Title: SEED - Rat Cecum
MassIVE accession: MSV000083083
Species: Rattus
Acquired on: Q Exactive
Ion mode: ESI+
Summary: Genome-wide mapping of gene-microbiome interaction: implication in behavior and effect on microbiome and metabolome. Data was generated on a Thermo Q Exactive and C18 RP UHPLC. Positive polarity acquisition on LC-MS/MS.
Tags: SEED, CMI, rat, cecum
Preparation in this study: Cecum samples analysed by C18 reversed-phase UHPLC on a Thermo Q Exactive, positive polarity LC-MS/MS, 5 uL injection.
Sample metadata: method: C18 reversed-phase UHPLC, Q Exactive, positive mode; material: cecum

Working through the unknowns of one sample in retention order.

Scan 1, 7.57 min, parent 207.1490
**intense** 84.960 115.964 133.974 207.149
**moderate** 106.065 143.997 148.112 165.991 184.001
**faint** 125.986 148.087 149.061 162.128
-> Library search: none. Formula: undetermined. By mass alone: 148.112 C10H14N+, 106.065 C7H8N+.

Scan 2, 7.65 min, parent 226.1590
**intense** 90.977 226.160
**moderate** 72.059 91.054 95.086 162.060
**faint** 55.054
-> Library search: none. Formula: undetermined. By mass alone: 95.086 C7H11+, 91.054 C7H7+, 55.054 C4H7+.

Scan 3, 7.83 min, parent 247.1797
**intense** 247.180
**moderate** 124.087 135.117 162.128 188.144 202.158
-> Best ion formula, uncertain: C15H23N2O+.
Peak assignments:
  m/z 247.180 C15H23N2O+ precursor
  m/z 188.144 C13H18N+ loss of C2H5NO
  m/z 162.128 C11H16N+ loss of C4H7NO
  m/z 135.117 C10H15+
Ranked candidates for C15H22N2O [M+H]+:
  0.18 CC(=O)NCCCCNCC=Cc1ccccc1
  0.82 something else

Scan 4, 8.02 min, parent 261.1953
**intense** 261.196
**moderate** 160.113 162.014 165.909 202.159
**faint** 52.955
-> Best ion formula, uncertain: C16H25N2O+.

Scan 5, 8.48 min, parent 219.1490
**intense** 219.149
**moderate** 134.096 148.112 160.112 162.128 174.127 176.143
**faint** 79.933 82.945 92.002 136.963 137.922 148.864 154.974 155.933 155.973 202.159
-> Best ion formula, uncertain: C13H19N2O+. A better scan would help confirm this.
Peak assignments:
  m/z 219.149 C13H19N2O+ precursor
  m/z 176.143 C12H18N+ loss of HNCO
  m/z 174.127 C12H16N+ loss of CH3NO
  m/z 162.128 C11H16N+ loss of C2H3NO
  m/z 160.112 C11H14N+ loss of C2H5NO
  m/z 148.112 C10H14N+ loss of C3H5NO
  m/z 134.096 C9H12N+ loss of C4H7NO

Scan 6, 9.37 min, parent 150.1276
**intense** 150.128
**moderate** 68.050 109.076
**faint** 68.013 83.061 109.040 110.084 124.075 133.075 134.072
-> The ion is C10H16N+.

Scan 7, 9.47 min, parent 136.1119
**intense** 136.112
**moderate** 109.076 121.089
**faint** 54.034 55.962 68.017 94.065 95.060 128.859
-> The ion is C9H14N+.

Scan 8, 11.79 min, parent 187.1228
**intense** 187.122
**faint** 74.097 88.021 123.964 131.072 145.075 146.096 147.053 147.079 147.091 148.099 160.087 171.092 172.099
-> Best ion formula, uncertain: C12H15N2+.
Peak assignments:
  m/z 187.122 C12H15N2+ precursor
  m/z 172.099 C11H12N2+•
  m/z 171.092 C11H11N2+ loss of CH4
  m/z 148.099 C9H12N2+•
  m/z 147.091 C9H11N2+ loss of C3H4
  m/z 146.096 C10H12N+ loss of C2H3N
  m/z 145.075 C9H9N2+ loss of C3H6
  m/z 131.072 C9H9N+•

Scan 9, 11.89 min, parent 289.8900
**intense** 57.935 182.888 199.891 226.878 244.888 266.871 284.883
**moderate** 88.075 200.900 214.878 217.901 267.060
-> Reads as inorganic or metal-containing ion.

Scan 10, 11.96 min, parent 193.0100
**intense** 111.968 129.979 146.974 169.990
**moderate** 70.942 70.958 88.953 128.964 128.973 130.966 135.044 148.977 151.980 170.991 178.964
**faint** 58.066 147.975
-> Reads as inorganic or metal-containing ion.

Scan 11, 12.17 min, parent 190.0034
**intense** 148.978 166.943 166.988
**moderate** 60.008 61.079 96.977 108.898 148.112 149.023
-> Reads as inorganic or metal-containing ion.

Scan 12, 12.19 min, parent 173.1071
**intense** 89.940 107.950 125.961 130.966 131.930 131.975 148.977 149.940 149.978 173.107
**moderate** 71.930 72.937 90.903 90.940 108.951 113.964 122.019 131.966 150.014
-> Reads as inorganic or metal-containing ion.
